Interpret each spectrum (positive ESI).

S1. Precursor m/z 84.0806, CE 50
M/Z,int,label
84.0809,790,C5H10N+ precursor
61.9035,222,
42.0338,999,C2H4N+ (loss of C3H6)
Which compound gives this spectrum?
Composition C5H10N+; not identified further. This scan alone may not settle the call. (p = 0.98) The spectrum may be mixed. tR 5.5 min.

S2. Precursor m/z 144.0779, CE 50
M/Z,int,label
102.0549,127,
84.0807,691,C5H10N+ (loss of C3HNa)
58.0651,999,C3H8N+ (loss of C5H3Na)
What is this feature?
Ion C8H11NNa+, likely [M+Na]+ of C8H11N; structure open. This ion alone may not settle the call. (p = 0.71) The spectrum may be mixed. tR 5.5 min.

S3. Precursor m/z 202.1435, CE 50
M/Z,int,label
202.1443,148,C10H20NO3+ precursor
144.1017,999,C7H14NO2+ (loss of C3H6O)
99.8772,69,
58.0651,81,C3H8N+
What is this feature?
Ion C10H20NO3+, likely [M+H]+ of C10H19NO3; structure open. (p = 0.72) The spectrum may be mixed. tR 5.5 min.

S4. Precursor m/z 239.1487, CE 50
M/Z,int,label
235.9251,141,
133.0861,167,C6H13O3+
89.0597,999,C4H9O2+
61.0416,153,
Annotation?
[M+H]+ of C10H22O6; best candidate, uncertain: pentaethylene glycol, OCCOCCOCCOCCOCCO. (p = 0.59). tR 5.5 min.
Candidates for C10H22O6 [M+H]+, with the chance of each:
pentaethylene glycol, OCCOCCOCCOCCOCCO 0.59
none of these 0.41

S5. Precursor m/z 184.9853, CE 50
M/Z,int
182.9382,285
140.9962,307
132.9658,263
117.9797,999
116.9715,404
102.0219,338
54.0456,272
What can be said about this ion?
Reads as inorganic or metal-containing ion. (p = 0.65). tR 5.5 min.

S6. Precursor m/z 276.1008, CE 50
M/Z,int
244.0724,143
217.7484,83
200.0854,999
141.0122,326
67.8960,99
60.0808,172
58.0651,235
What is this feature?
Fragments with one fitting formula: 60.0808 C3H10N+, 58.0651 C3H8N+. tR 5.5 min.

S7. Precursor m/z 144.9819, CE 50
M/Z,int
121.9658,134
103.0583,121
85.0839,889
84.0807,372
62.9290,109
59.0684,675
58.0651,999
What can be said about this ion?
Reads as inorganic or metal-containing ion. This scan alone may not settle the call. (p = 0.78) The spectrum may be mixed. tR 5.5 min.

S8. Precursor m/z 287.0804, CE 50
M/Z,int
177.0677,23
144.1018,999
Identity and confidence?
Ion formula probably C9H21O6P2+. This scan alone may not settle the call. Some main peaks are unassigned, so the spectrum may be mixed. The spectrum may be mixed. tR 5.5 min.

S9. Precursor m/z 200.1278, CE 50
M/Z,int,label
200.1278,999,C10H18NO3+ precursor
182.1182,209,C10H16NO2+ (loss of H2O)
135.8914,83,
128.1065,117,C7H14NO+ (loss of C3H4O2)
88.0757,148,C4H10NO+
58.0649,93,C3H8N+
Identity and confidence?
Ion C10H18NO3+, likely [M+H]+ of C10H17NO3; structure open. (p = 0.72). tR 5.5 min.
Candidates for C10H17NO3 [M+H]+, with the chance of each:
2-[1-(2-methoxyethyl)piperidin-4-ylidene]acetic acid, COCCN1CCC(=CC(=O)O)CC1 0.10
3-(diethylamino)-2,5-dihydroxy-5-methylcyclopent-2-en-1-one, CCN(CC)C1=C(O)C(=O)C(C)(O)C1 0.03
none of these 0.87

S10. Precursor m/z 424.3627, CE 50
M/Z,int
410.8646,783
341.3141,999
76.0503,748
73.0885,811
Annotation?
Ion formula probably C22H50NO6+. This scan alone may not settle the call. tR 5.5 min.

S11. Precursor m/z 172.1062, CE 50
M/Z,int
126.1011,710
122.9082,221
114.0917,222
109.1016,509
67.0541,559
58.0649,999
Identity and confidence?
Neutral losses: CH2O2 to 126.1011. Fragments with one fitting formula: 67.0541 C5H7+, 58.0649 C3H8N+. The spectrum may be mixed. tR 5.5 min.

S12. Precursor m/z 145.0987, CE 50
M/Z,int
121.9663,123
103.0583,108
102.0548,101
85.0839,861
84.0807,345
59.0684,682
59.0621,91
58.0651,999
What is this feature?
Fragments with one fitting formula: 102.0548 C4H8NO2+, 84.0807 C5H10N+, 58.0651 C3H8N+. Commonly read as 84.0807 (lysine or pipecolate immonium), though other structures fit. The spectrum may be mixed. tR 5.5 min.

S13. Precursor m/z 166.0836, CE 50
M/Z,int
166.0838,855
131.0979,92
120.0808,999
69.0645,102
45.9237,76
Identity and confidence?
Composition C7H13NNaO2+; not identified further. This ion alone may not settle the call. tR 5.5 min.

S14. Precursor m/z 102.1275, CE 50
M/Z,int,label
102.1276,999,C6H16N+ precursor
74.0965,166,C4H12N+ (loss of C2H4)
58.0653,146,C3H8N+ (loss of C3H8)
56.0496,122,
52.9478,80,
Identity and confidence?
Ion C6H16N+, likely [M+H]+ of C6H15N; structure open. Class: Organonitrogen compounds. (p = 0.87). tR 5.5 min.
Candidates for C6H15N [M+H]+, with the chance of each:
Triethylamine, CCN(CC)CC 0.41
hexylamine, CCCCCCN 0.21
1,3-Dimethylbutylamine, CC(C)CC(C)N 0.06
none of these 0.32

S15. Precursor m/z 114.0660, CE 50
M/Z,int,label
114.0664,999,C4H8N3O+ precursor
68.0496,77,
44.0494,920,C2H6N+ (loss of C2H2N2O)
What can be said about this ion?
Ion C4H8N3O+, likely [M+H]+ of C4H7N3O; structure open. (p = 0.88). tR 5.5 min.
Candidates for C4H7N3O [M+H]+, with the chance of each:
Creatinine, CN1CC(=O)NC1=N 0.41
none of these 0.59

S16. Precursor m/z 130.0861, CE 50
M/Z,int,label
130.0861,348,C6H12NO2+ precursor
89.0801,45,
84.0806,999,C5H10N+ (loss of CH2O2)
74.0965,149,C4H12N+ (loss of C2O2)
61.9618,45,
57.0698,269,C4H9+ (loss of C2H3NO2)
Best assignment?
Ion C6H12NO2+, likely [M+H]+ of C6H11NO2; structure open. (p = 0.83). tR 5.5 min.
Candidates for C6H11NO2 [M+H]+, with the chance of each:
cycloleucine, NC1(C(=O)O)CCCC1 0.18
none of these 0.82

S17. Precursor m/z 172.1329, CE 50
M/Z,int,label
172.1332,999,C9H18NO2+ precursor
142.0793,24,
126.1010,97,
109.1013,48,C8H13+ (loss of CH5NO2)
109.0737,24,
67.0541,61,C5H7+
58.0650,78,C3H8N+
55.0541,28,C4H7+
What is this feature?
Composition C9H18NO2+; not identified further. (p = 1.00). tR 5.5 min.

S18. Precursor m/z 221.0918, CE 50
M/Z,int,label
221.0919,150,C11H13N2O3+ precursor
204.0662,42,C11H10NO3+ (loss of NH3)
175.0864,999,C10H11N2O+ (loss of CH2O2)
158.0599,803,C10H8NO+ (loss of CH5NO2)
157.0757,204,C10H9N2+ (loss of CH2O2 + H2O)
132.0443,417,C8H6NO+ (loss of C3H7NO2)
130.0650,503,C9H8N+ (loss of C2H5NO3)
124.1125,21,
94.0644,26,
Identity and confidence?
[M+H]+ of C11H12N2O3; best candidate, uncertain: Oxindolylalanine, NC(CC1C(=O)Nc2ccccc21)C(=O)O. (p = 0.64). tR 5.5 min.
Candidates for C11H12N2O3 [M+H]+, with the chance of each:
Oxindolylalanine, NC(CC1C(=O)Nc2ccccc21)C(=O)O 0.64
O=C(O)C1CC2c3ccccc3NOC2N1 0.04
2-(3-amino-2-oxo-3,4-dihydro-1H-quinolin-4-yl)acetic acid, NC1C(=O)Nc2ccccc2C1CC(=O)O 0.04
O=C(O)C1CC2(O)c3ccccc3NC2N1 0.03
none of these 0.25

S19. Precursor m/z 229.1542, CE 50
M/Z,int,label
229.1557,999,C11H21N2O3+ precursor
200.9127,186,
197.1617,185,
142.0865,388,C7H12NO2+ (loss of C4H9NO)
70.0652,626,C4H8N+
What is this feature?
Ion C11H21N2O3+, likely [M+H]+ of C11H20N2O3; structure open. (p = 0.78). tR 5.5 min.

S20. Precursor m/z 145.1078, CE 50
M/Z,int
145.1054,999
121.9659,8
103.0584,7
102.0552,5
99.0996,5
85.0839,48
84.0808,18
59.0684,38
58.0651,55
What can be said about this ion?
Fragments with one fitting formula: 84.0808 C5H10N+, 58.0651 C3H8N+. Commonly read as 84.0808 (lysine or pipecolate immonium), though other structures fit. tR 5.5 min.

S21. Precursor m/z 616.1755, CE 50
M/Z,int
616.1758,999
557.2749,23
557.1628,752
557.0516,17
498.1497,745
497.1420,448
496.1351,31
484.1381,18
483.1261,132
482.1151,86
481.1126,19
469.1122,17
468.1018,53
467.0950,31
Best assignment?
Tentative formulas, best first: C28H30N3O13+ (84% of fragment height). tR 5.5 min.

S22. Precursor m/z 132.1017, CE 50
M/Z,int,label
132.1019,59,C6H14NO2+ precursor
86.0963,999,C5H12N+ (loss of CH2O2)
69.0698,131,C5H9+ (loss of CH5NO2)
44.0494,65,C2H6N+ (loss of C4H8O2)
Identity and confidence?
Likely Leucine, CC(C)CC(N)C(=O)O or a close isomer (C6H13NO2, [M+H]+). Class: Carboxylic acids and derivatives. (p = 0.82). tR 5.5 min.
Candidates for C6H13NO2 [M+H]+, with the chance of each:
Leucine, CC(C)CC(N)C(=O)O 0.82
none of these 0.18

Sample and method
Sample origin: Homo sapiens (uninfected)
Acquired on: Thermo Orbitrap Exploris 240
Time: 12 h
Treatment: vehicle (DMSO)
Material: red blood cells
Health: uninfected
Sample metadata: chromatography: HILIC; Atlantis Premier BEH Z-HILIC (100 x 2.1mm, 1.7um)
Study: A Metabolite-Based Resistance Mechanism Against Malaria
